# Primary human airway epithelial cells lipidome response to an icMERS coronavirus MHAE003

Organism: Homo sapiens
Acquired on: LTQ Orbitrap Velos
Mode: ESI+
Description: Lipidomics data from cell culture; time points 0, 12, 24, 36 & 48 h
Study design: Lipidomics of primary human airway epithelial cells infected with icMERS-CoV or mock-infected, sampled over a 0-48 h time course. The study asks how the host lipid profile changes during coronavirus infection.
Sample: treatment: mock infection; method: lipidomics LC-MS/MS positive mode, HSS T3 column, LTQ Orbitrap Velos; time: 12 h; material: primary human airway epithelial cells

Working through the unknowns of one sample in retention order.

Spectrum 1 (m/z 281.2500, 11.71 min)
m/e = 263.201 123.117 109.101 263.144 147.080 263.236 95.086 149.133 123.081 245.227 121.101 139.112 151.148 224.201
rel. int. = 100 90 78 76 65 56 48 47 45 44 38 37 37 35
Unknown.

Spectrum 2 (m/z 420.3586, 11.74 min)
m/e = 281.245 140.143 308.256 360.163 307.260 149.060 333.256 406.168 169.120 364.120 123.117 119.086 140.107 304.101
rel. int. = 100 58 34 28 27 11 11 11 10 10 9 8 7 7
Small ions: 140.143 C9H18N+, 123.117 C9H15+, 119.086 C9H11+.

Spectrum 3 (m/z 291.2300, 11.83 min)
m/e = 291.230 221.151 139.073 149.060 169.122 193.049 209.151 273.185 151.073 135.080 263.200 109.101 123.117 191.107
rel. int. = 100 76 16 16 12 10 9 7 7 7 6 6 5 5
Small ions: 123.117 C9H15+, 109.101 C8H13+.

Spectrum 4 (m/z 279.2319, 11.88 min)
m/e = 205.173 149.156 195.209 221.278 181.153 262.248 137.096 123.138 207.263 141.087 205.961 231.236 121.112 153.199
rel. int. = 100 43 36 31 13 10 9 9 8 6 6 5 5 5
The ion is C18H31O2+. This scan alone may not settle the call. Much of the strong signal is not assigned to this ion.

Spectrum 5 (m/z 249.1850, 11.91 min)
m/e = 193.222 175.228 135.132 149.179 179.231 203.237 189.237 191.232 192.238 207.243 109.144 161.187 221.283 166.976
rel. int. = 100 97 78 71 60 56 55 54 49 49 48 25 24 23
The ion is C16H25O2+. This scan alone may not settle the call. Much of the strong signal is not assigned to this ion.

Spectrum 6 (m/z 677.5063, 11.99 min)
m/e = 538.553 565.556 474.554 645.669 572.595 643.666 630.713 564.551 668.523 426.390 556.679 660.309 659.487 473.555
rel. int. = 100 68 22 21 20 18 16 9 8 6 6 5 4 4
Ion formula probably C37H74O8P+. This scan alone may not settle the call. Much of the strong signal is not assigned to this ion.

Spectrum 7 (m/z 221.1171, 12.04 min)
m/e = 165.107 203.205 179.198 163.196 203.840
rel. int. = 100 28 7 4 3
The ion is C13H17O3+. This scan alone may not settle the call. Much of the strong signal is not assigned to this ion.

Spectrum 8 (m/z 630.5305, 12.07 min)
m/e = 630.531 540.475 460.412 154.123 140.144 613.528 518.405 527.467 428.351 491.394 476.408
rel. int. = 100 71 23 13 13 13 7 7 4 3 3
Reads as inorganic or metal-containing ion. This scan alone may not settle the call.

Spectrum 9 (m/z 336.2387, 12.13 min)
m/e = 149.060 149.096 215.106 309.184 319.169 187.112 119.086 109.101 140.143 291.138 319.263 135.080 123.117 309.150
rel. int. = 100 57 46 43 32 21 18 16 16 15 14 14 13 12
Ion formula probably C16H34NO6+. This spectrum alone may not be enough to confirm it.
Annotated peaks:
  109.101 = C8H13+
  119.086 = C9H11+
  123.117 = C9H15+
  135.080 = C9H11O+
  149.060 = C9H9O2+
  149.096 = C10H13O+

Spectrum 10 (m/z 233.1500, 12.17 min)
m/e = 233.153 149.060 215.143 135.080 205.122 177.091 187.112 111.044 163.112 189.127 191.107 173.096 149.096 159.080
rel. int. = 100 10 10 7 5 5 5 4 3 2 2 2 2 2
Not annotated.

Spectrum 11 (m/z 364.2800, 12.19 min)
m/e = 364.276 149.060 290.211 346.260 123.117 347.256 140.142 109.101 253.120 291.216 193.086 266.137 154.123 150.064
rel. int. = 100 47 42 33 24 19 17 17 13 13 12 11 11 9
Neutral losses: NH3 to 347.256. Small ions: 154.123 C9H16NO+, 123.117 C9H15+, 109.101 C8H13+.

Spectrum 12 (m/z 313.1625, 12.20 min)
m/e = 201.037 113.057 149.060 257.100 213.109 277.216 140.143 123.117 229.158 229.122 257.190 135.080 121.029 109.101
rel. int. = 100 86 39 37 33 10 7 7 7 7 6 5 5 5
Likely formula C14H26O6 ([M+Na]+, ion C14H26NaO6+).
Possible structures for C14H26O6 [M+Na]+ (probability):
  CC(C)(C)OC(=O)OCCCCOC(=O)OC(C)(C)C (in silico) (0.14)
  not listed (0.86)
Annotated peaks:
  109.101 = C8H13+
  113.057 = C4H10NaO2+
  121.029 = C7H5O2+
  123.117 = C9H15+
  135.080 = C9H11O+
  149.060 = C9H9O2+
  201.037 = C6H10NaO6+
  213.109 = C9H18NaO4+
  257.100 = C10H18NaO6+ (loss of C4H8)

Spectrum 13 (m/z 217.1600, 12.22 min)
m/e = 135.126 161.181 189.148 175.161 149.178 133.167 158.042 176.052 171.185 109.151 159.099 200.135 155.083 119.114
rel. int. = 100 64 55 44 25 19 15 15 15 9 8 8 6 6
Ion formula probably C15H21O+. This scan alone may not settle the call. Much of the strong signal is not assigned to this ion.

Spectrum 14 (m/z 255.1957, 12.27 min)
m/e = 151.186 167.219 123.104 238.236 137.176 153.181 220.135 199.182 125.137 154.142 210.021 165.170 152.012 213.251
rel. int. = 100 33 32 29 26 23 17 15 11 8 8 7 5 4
The ion is C15H27O3+. This scan alone may not settle the call. Much of the strong signal is not assigned to this ion.

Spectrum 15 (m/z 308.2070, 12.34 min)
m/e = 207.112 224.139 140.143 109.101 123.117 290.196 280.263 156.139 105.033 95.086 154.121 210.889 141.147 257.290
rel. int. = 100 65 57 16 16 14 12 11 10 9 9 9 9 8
Neutral losses: H2O to 290.196. Small ions: 156.139 C9H18NO+, 140.143 C9H18N+, 95.086 C7H11+.

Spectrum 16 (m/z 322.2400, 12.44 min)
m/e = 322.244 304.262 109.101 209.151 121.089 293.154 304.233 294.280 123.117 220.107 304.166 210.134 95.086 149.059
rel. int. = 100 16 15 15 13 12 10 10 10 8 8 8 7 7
Small ions: 123.117 C9H15+, 109.101 C8H13+, 95.086 C7H11+.

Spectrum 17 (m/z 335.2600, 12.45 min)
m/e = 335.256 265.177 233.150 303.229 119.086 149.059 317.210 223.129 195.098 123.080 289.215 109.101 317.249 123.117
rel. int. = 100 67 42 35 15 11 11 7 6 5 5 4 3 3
Ion formula probably C21H35O3+. This spectrum alone may not be enough to confirm it. Much of the strong signal is not assigned to this ion.

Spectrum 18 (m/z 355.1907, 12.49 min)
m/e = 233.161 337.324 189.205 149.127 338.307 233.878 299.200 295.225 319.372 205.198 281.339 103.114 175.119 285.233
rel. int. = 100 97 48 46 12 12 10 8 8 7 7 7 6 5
The ion is C22H27O4+. This scan alone may not settle the call. Much of the strong signal is not assigned to this ion.

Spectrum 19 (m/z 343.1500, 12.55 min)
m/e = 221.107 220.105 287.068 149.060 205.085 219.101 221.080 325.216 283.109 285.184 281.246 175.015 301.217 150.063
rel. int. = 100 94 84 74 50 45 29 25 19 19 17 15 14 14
No annotation.

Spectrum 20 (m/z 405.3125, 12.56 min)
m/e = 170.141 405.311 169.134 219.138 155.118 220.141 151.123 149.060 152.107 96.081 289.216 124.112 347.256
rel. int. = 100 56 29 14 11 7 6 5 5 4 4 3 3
Formula candidates: C24H41N2O3+, score 0.11. Small ions: 151.123 C9H15N2+.

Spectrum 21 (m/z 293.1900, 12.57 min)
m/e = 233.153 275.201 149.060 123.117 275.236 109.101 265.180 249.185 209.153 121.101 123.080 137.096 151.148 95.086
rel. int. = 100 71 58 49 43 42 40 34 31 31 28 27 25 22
Small ions: 123.117 C9H15+, 121.101 C9H13+, 109.101 C8H13+, 95.086 C7H11+.

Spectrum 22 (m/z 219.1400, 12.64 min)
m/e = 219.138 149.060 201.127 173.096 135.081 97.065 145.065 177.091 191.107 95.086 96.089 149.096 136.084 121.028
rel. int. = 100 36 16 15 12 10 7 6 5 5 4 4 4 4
Likely formula C14H18O2 ([M+H]+, ion C14H19O2+).
Annotated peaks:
  95.086 = C7H11+
  97.065 = C6H9O+
  121.028 = C7H5O2+ (loss of C7H14)
  135.081 = C9H11O+ (loss of C5H8O)
  145.065 = C10H9O+ (loss of C4H10O)
  149.060 = C9H9O2+ (loss of C5H10)
  149.096 = C10H13O+ (loss of C4H6O)
  173.096 = C12H13O+ (loss of C2H6O)
  177.091 = C11H13O2+ (loss of C3H6)
  191.107 = C12H15O2+ (loss of C2H4)
  201.127 = C14H17O+ (loss of H2O)
  219.138 = C14H19O2+ precursor

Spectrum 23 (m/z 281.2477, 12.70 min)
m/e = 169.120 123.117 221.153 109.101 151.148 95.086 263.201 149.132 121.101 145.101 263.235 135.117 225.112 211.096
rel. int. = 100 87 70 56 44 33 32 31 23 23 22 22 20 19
The ion is C18H33O2+.
Annotated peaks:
  95.086 = C7H11+
  109.101 = C8H13+
  121.101 = C9H13+
  123.117 = C9H15+
  135.117 = C10H15+
  145.101 = C11H13+
  149.132 = C11H17+
  151.148 = C11H19+

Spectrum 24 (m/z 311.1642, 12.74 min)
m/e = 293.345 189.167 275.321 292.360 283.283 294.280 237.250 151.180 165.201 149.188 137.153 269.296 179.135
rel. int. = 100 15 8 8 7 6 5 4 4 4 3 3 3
The ion is C20H23O3+. This scan alone may not settle the call. Much of the strong signal is not assigned to this ion.

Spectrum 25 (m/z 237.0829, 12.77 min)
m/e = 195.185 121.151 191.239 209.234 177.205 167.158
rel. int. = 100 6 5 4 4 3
Reads as calcium adduct ion (CaC8H21O3S+). This scan alone may not settle the call.

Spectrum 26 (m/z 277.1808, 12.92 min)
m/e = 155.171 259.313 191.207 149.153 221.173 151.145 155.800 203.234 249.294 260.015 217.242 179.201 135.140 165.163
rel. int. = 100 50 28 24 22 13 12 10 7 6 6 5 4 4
The ion is C17H25O3+. This scan alone may not settle the call. Much of the strong signal is not assigned to this ion.

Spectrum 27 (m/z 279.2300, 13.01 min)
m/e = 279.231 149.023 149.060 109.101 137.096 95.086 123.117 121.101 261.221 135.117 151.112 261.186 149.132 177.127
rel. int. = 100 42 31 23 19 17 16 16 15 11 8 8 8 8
Ion formula probably C18H31O2+.
Annotated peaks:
  95.086 = C7H11+
  109.101 = C8H13+
  121.101 = C9H13+
  123.117 = C9H15+
  135.117 = C10H15+
  137.096 = C9H13O+
  149.132 = C11H17+
  151.112 = C10H15O+
  177.127 = C12H17O+
  261.221 = C18H29O+ (loss of H2O)
  279.231 = C18H31O2+ precursor

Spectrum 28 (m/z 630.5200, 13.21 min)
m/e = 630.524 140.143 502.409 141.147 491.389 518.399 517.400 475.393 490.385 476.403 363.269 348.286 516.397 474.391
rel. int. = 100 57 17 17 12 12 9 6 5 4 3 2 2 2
Reads as inorganic or metal-containing ion. This scan alone may not settle the call.

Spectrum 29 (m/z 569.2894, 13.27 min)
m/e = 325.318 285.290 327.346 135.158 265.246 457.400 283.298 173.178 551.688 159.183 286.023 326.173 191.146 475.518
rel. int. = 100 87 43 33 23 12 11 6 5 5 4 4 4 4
Ion formula probably C36H41O6+. This scan alone may not settle the call. Much of the strong signal is not assigned to this ion.
